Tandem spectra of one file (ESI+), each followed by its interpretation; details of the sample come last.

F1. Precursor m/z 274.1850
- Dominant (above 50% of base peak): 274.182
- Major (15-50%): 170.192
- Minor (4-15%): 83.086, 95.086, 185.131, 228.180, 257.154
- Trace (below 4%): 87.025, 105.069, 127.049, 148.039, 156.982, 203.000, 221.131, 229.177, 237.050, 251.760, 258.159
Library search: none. No confident formula. Neutral losses: CH2O2 to 228.180. Low-mass fragments fit 170.192 C11H24N+, 95.086 C7H11+, 83.086 C6H11+. Retention time: 3.1 min.

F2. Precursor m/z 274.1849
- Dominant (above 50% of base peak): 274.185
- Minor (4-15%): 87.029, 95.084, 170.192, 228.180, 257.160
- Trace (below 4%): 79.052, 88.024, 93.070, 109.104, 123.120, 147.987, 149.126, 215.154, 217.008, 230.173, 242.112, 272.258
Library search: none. No confident formula. Neutral losses: NH3 to 257.160, CH2O2 to 228.180. Retention time: 3.1 min.

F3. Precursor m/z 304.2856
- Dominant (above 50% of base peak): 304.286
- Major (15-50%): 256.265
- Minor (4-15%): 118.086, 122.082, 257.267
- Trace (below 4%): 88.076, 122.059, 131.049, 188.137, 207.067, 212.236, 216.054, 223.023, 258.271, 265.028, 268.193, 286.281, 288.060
Best ion formula, uncertain: C17H38NO3+. A better scan would help confirm this. Confidence 0.87. Retention time: 3.1 min.
Peak assignments: 304.286: precursor; 256.265: C16H34NO+ loss of CH4O2; 122.082: C4H12NO3+; 118.086: C5H12NO2+; 88.076: C4H10NO+

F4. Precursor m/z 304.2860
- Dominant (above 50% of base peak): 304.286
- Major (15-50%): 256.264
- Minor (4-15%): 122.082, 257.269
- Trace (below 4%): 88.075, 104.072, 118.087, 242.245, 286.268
Tentatively N,N-bis(2-hydroxyethyl)tridecan-1-amine oxide, CCCCCCCCCCCCC[N+]([O-])(CCO)CCO or a related isomer (C17H37NO3, [M+H]+). Class: Organonitrogen compounds. Confidence 0.52. Retention time: 3.1 min.
Peak assignments: 304.286: precursor; 256.264: C16H34NO+ loss of CH4O2; 122.082: C4H12NO3+; 118.087: C5H12NO2+
Structure candidates for C17H37NO3 [M+H]+, most likely first: N,N-bis(2-hydroxyethyl)tridecan-1-amine oxide, CCCCCCCCCCCCC[N+]([O-])(CCO)CCO: 40%; other: 60%

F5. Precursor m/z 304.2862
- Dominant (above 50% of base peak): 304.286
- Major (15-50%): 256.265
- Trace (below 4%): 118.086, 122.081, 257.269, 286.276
Tentatively N,N-bis(2-hydroxyethyl)tridecan-1-amine oxide, CCCCCCCCCCCCC[N+]([O-])(CCO)CCO or a related isomer (C17H37NO3, [M+H]+). Class: Organonitrogen compounds. Confidence 0.52. Retention time: 3.2 min.
Peak assignments: 304.286: precursor; 286.276: C17H36NO2+ loss of H2O; 256.265: C16H34NO+ loss of CH4O2; 122.081: C4H12NO3+; 118.086: C5H12NO2+
Structure candidates for C17H37NO3 [M+H]+, most likely first: N,N-bis(2-hydroxyethyl)tridecan-1-amine oxide, CCCCCCCCCCCCC[N+]([O-])(CCO)CCO: 40%; other: 60%

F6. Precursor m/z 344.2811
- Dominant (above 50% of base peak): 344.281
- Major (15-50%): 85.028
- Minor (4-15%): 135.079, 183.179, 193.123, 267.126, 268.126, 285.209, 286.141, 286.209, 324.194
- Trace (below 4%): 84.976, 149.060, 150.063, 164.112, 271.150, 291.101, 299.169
Ion formula C19H38NO4+; adduct and structure open. A better scan would help confirm this. Retention time: 3.2 min.

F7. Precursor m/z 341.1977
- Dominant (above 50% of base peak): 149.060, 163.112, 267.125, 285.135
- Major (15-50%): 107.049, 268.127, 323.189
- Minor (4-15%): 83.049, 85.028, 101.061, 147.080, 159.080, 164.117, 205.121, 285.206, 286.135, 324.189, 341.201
Ion formula C18H29O6+; adduct and structure open. Confidence 1.00. Retention time: 3.2 min.
Peak assignments: 341.201: precursor; 285.206: C16H29O4+ loss of C2O2; 285.135: C14H21O6+ loss of C4H8; 205.121: C13H17O2+; 163.112: C11H15O+; 159.080: C11H11O+; 149.060: C9H9O2+; 147.080: C10H11O+; 107.049: C7H7O+; 85.028: C4H5O2+; 83.049: C5H7O+

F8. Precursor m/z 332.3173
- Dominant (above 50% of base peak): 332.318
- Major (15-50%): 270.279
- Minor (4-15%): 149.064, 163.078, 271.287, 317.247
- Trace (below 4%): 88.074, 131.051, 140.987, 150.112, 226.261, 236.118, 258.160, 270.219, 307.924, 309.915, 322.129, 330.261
Best ion formula, uncertain: C19H42NO3+. Retention time: 3.2 min.

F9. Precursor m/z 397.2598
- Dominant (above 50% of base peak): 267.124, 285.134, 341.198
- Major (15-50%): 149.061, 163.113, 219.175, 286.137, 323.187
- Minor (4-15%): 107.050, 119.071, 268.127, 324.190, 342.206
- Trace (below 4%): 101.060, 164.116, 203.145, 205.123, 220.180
Tentatively CC(C)(C)c1cc(CCC(=O)OCC(CO)(CO)CO)cc(C(C)(C)C)c1O or a related isomer (C22H36O6, [M+H]+). Class: Fatty Acyls. Confidence 0.53. Retention time: 3.2 min.
Peak assignments: 341.198: C18H29O6+ loss of C4H8; 323.187: C18H27O5+ loss of C4H10O; 285.134: C14H21O6+; 267.124: C14H19O5+; 219.175: C15H23O+; 163.113: C11H15O+; 119.071: C5H11O3+; 107.050: C7H7O+
Structure candidates for C22H36O6 [M+H]+, most likely first: CC(C)(C)c1cc(CCC(=O)OCC(CO)(CO)CO)cc(C(C)(C)C)c1O: 45%; other: 55%

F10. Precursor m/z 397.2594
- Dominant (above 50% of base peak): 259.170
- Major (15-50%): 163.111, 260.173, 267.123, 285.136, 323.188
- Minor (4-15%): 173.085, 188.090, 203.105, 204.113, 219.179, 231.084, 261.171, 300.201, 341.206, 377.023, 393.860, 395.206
Ion formula C22H37O6+; adduct and structure open. A better scan would help confirm this. Much of the strong signal is not assigned to this ion. Retention time: 3.2 min.

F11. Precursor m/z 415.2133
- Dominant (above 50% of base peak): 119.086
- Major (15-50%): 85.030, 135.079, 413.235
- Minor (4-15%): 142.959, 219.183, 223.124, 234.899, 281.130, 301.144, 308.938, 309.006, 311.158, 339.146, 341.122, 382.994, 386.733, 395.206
Best ion formula, uncertain: C24H31O6+. Confidence 0.58. Retention time: 3.2 min.
Peak assignments: 301.144: C18H21O4+; 119.086: C9H11+
Structure candidates, most likely first: Dimethyldibenzylidene sorbitol, Cc1ccc(C2OC3COC(c4ccc(C)c(C)c4)OC3C(C(O)CO)O2)cc1C as [M+H]+: 14%; CCc1ccc(C2OC3COC(c4ccc(CC)cc4)OC3C(C(O)CO)O2)cc1 as [M+H]+: 8%; Schizandrin, COc1cc2c(c(OC)c1OC)-c1c(cc(OC)c(OC)c1OC)CC(C)(O)C(C)C2 as [M+H-H2O]+: 5%; Cc1ccc(C2OC3COC(c4ccc(C)cc4C)OC3C(C(O)CO)O2)c(C)c1 as [M+H]+: 3%; other: 70%

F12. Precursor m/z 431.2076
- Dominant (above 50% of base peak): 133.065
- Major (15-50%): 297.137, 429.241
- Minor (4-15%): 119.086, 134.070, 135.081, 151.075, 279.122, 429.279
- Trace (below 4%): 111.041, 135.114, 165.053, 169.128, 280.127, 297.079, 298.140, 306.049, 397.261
Best ion formula, uncertain: C24H31O7+. A better scan would help confirm this. Confidence 0.89. Retention time: 3.3 min.
Peak assignments: 279.122: C15H19O5+; 151.075: C9H11O2+; 135.081: C9H11O+; 133.065: C9H9O+; 119.086: C9H11+

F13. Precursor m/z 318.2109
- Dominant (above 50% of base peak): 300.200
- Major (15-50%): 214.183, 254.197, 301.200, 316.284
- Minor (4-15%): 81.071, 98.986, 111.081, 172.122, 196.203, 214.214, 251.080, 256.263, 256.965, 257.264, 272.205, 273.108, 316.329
Best ion formula, uncertain: C16H32NO3S+. Retention time: 3.3 min.

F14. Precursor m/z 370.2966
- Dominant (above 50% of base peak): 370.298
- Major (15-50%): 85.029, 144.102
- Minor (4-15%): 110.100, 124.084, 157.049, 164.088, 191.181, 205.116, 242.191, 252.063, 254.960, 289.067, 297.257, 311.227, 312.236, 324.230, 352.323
Ion formula C21H40NO4+; adduct and structure open. Retention time: 3.4 min.

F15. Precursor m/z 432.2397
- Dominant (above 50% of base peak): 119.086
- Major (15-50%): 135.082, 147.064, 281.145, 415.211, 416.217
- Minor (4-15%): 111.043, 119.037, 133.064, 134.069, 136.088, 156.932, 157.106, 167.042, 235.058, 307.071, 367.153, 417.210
Best ion formula, uncertain: C24H34NO6+. Confidence 0.64. Retention time: 3.4 min.
Peak assignments: 415.211: C24H31O6+ loss of NH3; 147.064: C6H11O4+; 133.064: C9H9O+; 119.086: C9H11+; 111.043: C6H7O2+

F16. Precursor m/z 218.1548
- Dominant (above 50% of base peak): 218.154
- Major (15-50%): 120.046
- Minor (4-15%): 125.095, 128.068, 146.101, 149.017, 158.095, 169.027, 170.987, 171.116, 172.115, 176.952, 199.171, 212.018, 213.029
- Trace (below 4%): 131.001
Ion formula C14H20NO+; adduct and structure open. A better scan would help confirm this. Retention time: 3.5 min.

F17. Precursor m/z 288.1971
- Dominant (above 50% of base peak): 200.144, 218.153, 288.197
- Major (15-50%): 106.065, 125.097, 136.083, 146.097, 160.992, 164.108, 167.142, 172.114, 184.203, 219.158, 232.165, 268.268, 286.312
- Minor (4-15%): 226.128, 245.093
Best ion formula, uncertain: C18H26NO2+. Retention time: 3.5 min.

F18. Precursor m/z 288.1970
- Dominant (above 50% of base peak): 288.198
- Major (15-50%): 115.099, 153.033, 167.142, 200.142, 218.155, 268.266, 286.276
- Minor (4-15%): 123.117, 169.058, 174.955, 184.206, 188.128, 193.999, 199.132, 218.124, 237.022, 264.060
Best ion formula, uncertain: C18H26NO2+. Retention time: 3.5 min.

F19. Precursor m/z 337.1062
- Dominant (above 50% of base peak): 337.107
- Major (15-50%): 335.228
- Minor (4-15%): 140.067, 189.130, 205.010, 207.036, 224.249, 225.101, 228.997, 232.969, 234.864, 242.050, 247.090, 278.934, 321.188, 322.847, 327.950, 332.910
Best ion formula, uncertain: C18H18NaO5+. Another ion of the same compound would help confirm this. Retention time: 3.5 min.

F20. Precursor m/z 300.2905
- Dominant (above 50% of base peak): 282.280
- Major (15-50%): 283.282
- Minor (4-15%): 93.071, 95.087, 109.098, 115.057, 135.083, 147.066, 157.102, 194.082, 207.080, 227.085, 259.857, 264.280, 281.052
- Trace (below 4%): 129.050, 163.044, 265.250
Ion C18H38NO2+, likely [M+H]+ of C18H37NO2; structure open. Confidence 0.79. Retention time: 3.5 min.
Peak assignments: 282.280: C18H36NO+ loss of H2O

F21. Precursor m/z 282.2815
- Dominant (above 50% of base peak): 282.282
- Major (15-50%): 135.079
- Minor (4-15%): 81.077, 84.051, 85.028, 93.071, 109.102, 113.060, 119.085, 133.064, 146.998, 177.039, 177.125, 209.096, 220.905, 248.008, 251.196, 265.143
Best ion formula, uncertain: C18H36NO+. A better scan would help confirm this. Retention time: 3.6 min.

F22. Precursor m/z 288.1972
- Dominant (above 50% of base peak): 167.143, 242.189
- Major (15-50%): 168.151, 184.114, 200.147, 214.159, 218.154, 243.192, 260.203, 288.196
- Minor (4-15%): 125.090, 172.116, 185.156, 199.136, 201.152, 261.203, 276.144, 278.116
Best ion formula, uncertain: C18H26NO2+. A better scan would help confirm this. Retention time: 3.6 min.

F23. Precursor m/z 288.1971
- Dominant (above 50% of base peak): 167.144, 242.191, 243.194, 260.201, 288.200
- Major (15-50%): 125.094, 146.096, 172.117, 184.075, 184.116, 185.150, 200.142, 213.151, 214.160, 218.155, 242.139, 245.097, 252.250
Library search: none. Candidate ion formulas, none certain: C18H26NO2+ 0.57. The first would be C18H25NO2 as [M+H]+. Under C18H26NO2+: fragments: 260.201 C17H26NO+, 242.191 C17H24N+, 218.155 C14H20NO+, 214.160 C15H20N+, 167.144 C11H19O+, 146.096 C10H12N+. Neutral losses: CO to 260.201, CH2O2 to 242.191. Retention time: 3.6 min.

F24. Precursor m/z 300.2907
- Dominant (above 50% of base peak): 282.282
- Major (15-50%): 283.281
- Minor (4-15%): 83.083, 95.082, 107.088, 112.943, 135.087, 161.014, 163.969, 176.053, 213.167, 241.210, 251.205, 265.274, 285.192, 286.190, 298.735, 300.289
Ion formula C18H38NO2+; adduct and structure open. Retention time: 3.6 min.

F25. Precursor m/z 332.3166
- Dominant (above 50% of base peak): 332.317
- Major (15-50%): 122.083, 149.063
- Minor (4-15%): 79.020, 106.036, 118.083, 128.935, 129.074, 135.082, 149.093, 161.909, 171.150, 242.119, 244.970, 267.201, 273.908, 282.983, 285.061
Best ion formula, uncertain: C19H42NO3+. Retention time: 3.6 min.

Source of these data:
Sample origin: Mus musculus
MS platform: maXis
Study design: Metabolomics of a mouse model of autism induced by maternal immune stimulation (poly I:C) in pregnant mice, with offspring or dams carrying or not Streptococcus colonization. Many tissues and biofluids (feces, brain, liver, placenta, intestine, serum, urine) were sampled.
Material: brain
Treatment: saline, no Streptococcus
Title: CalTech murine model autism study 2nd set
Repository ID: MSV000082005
